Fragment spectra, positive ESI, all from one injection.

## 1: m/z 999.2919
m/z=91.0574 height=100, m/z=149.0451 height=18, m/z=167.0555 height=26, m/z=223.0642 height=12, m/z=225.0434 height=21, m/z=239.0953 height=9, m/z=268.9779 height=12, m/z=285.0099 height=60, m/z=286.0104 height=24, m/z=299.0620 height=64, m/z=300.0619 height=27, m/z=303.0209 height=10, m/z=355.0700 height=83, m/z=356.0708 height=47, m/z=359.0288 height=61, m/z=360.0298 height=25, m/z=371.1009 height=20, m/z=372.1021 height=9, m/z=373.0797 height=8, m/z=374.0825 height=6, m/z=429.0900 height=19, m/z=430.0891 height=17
Likely siloxane background ion. Eluted at 357 s.

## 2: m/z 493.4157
m/z=100.0758 height=39 label=C5H10NO+, m/z=122.0732 height=1, m/z=154.1224 height=1, m/z=168.0811 height=6 label=C12H10N+, m/z=171.1481 height=2, m/z=191.8460 height=1, m/z=212.2554 height=1, m/z=224.1437 height=1, m/z=237.1140 height=2, m/z=250.1598 height=3 label=C18H20N+, m/z=280.2064 height=2, m/z=308.2011 height=21 label=C21H26NO+ (C12H27N lost), m/z=321.2462 height=2, m/z=322.2535 height=3 label=C23H32N+ (C10H21NO lost), m/z=336.2701 height=2 label=C24H34N+ (C9H19NO lost), m/z=381.2906 height=4 label=C25H37N2O+ (C8H16 lost), m/z=385.1756 height=1, m/z=392.3317 height=6 label=C28H42N+ (C5H11NO lost), m/z=420.3265 height=43 label=C29H42NO+ (C4H11N lost), m/z=493.4159 height=100 label=C33H53N2O+ precursor
Best ion formula, uncertain: C33H53N2O+. Eluted at 384 s.

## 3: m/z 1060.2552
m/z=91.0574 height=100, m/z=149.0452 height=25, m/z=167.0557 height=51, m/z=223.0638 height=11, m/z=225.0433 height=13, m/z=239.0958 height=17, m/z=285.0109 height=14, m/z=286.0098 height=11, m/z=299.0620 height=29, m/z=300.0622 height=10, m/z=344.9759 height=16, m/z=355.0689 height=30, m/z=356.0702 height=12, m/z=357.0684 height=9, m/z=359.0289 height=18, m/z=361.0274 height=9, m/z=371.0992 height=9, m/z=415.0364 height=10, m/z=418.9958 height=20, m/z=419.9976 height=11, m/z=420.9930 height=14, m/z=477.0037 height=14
Likely siloxane background ion. Eluted at 387 s.

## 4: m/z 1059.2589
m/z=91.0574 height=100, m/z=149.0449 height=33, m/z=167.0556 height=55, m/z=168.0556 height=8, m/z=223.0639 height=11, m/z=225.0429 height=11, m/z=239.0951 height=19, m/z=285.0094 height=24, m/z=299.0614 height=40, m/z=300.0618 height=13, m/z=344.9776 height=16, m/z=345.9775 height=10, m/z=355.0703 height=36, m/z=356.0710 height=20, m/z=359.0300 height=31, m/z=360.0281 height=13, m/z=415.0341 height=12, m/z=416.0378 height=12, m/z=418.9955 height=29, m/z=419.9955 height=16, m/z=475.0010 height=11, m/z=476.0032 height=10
Likely siloxane background ion. Eluted at 392 s.

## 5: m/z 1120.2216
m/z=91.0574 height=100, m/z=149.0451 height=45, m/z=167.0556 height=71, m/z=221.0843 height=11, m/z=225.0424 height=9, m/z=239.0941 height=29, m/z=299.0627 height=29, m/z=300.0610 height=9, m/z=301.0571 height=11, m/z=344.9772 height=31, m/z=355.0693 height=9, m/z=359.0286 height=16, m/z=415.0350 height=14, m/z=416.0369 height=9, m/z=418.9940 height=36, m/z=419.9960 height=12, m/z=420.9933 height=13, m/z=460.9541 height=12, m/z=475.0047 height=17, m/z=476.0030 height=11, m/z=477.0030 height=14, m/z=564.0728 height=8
Likely siloxane background ion. Eluted at 420 s.

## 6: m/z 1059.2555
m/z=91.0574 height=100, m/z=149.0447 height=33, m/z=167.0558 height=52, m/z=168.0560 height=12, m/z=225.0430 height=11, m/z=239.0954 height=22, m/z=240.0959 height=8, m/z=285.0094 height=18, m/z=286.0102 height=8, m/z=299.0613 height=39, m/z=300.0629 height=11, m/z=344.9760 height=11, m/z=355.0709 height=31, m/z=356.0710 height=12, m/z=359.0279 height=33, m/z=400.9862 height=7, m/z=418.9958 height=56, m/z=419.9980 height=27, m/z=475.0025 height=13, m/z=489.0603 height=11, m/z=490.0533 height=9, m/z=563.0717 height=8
Likely siloxane background ion. Eluted at 442 s.

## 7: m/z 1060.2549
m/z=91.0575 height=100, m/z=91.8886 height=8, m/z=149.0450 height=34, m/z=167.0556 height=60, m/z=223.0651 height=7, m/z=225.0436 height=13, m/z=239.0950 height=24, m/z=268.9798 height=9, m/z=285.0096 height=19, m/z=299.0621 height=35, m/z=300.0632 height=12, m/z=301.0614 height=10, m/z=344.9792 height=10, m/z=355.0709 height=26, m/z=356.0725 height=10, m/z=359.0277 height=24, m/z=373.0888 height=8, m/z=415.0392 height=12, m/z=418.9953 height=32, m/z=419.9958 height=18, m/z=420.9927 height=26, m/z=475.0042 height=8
Likely siloxane background ion. Eluted at 444 s.

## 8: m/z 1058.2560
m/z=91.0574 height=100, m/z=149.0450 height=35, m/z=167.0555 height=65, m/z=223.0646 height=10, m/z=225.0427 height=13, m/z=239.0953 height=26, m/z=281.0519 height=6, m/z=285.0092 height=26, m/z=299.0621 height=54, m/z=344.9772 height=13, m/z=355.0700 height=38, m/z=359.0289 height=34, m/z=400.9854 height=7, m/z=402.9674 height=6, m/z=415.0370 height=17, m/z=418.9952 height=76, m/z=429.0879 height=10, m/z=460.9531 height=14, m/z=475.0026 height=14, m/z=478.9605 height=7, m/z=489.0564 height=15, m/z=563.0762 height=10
Likely siloxane background ion. Eluted at 448 s.

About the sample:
Instrument: Q Exactive
Study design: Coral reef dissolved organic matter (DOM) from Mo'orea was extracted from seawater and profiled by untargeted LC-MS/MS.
Method: Q Exactive LC-MS/MS, PPL extract
Run type: blank
Study: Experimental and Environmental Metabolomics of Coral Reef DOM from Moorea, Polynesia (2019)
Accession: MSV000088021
